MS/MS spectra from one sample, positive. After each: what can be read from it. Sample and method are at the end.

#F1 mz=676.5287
(313.2746,100.0) [C22H35N+•]|(676.5229,61.4) [precursor]|(673.5275,42.4)|(535.4962,34.1)|(364.2580,26.5) [C22H36O4+•]|(674.5477,26.3)|(314.2852,19.0)|(674.4929,19.0)|(674.4570,15.3)|(307.2802,14.2)|(266.2822,13.4) [C18H36N+]|(495.2958,11.5)|(137.1313,10.5) [C10H17+]|(437.2826,9.6)|(673.4142,9.4)|(179.1394,9.1)|(345.2407,8.9) [C22H33O3+]|(575.4601,8.9) [C36H64O3P+]|(425.3869,8.6)|(674.3500,8.6)|(405.3448,8.0)|(257.2466,7.8) [C16H33O2+]|(438.2923,7.8)|(673.3748,7.8)|(155.0140,7.2)|(297.2346,7.2)|(370.2231,7.2)|(605.4582,7.2)
Call: Probably PE O-32:1, C37H74NO7P, as [M+H]+. Observed at 763 s.

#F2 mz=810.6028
(184.0738,100.0) [C5H15NO4P+]|(810.6012,32.5) [precursor]|(595.4790,5.9)|(807.6531,5.8)|(639.4875,5.1)|(760.5192,5.1)|(185.0875,4.9)|(203.9478,4.9)|(511.3906,4.6) [C30H56O4P+]|(86.0906,4.5)|(673.4489,4.3)|(808.5847,4.2)|(333.2226,4.1)|(533.3790,3.8)|(488.0901,3.6)|(184.0475,3.3)|(445.3627,3.3)|(806.3570,3.3)|(299.2404,3.2)|(675.5538,3.2)|(146.9824,3.0)|(260.0868,3.0)|(671.6374,2.9)|(808.6305,2.9)|(665.4290,2.8)|(752.5644,2.8)|(784.5205,2.8)|(807.0732,2.8)
Call: Ion C46H85NO8P+, likely [M+H]+ of C46H84NO8P; structure open. Likely class: Glycerophospholipids. Observed at 864 s.

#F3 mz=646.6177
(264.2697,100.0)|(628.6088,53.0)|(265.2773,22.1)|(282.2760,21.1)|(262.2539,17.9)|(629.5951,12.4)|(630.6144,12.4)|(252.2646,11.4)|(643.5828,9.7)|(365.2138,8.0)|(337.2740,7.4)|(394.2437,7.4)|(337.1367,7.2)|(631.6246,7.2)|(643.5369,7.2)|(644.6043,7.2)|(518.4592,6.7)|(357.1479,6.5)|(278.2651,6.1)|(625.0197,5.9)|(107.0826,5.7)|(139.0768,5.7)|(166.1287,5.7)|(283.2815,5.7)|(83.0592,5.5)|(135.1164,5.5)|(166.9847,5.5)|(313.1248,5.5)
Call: Best ion formula, uncertain: C42H80NO3+. A better scan would help confirm this. Observed at 864 s.

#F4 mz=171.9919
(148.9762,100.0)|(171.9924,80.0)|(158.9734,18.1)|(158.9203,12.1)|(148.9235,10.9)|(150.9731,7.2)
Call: Likely inorganic or metal-containing ion. Observed at 873 s.

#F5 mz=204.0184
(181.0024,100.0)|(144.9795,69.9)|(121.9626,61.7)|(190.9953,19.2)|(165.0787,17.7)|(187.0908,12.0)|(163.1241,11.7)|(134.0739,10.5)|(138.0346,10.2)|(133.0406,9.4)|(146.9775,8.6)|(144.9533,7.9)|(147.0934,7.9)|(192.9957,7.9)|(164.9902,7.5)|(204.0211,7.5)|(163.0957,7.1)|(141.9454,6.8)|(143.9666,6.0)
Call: Reads as iron adduct ion (FeC5H12N2O3+). Observed at 873 s.

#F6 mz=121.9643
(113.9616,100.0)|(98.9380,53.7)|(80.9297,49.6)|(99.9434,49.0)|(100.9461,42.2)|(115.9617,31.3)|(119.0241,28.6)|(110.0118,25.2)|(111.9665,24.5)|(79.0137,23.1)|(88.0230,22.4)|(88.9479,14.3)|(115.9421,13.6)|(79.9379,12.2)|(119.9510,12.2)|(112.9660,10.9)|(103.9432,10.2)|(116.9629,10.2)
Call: Likely inorganic or metal-containing ion. Observed at 883 s.

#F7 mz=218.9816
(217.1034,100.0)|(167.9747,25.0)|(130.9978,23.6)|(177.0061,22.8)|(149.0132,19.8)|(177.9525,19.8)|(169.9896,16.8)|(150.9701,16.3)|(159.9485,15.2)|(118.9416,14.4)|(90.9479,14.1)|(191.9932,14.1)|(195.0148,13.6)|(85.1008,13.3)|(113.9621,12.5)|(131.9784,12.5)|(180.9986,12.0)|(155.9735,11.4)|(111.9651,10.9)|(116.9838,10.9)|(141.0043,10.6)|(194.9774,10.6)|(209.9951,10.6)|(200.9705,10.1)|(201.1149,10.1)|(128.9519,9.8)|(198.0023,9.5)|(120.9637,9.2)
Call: Neutral losses: H2O to 200.9705. Formula: undetermined. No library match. Observed at 899 s.

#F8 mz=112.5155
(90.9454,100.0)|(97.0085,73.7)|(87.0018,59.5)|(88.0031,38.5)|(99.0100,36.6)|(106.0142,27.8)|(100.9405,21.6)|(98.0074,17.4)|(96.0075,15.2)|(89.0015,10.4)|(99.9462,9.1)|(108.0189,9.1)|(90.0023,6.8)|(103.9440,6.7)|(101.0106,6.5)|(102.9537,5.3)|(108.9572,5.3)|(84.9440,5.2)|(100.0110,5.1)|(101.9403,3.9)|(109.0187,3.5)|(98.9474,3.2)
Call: Formula: undetermined. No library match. Observed at 900 s.

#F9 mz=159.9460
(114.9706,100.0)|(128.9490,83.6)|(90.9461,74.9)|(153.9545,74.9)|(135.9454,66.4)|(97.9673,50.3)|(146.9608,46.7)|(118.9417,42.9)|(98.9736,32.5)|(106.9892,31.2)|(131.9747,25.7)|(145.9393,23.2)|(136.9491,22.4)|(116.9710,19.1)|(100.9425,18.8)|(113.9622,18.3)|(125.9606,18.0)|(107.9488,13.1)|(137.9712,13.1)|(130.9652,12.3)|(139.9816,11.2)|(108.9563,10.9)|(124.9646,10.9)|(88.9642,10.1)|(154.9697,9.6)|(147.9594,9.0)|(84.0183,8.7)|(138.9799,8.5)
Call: Likely inorganic or metal-containing ion. Observed at 900 s.

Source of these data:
Species: Mus musculus
Mass spectrometer: maXis
Preparation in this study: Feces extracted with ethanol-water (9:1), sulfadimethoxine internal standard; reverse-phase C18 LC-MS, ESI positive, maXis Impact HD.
Health: NASH, obesity, no IgA
Treatment: high-fat diet
Genotype: Iga knockout
Method: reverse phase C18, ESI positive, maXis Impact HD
Strain: C57Bl/6
Extract: ethanol-water (9:1)
Time: 6 months
Material: feces
Antibiotics: none
Study: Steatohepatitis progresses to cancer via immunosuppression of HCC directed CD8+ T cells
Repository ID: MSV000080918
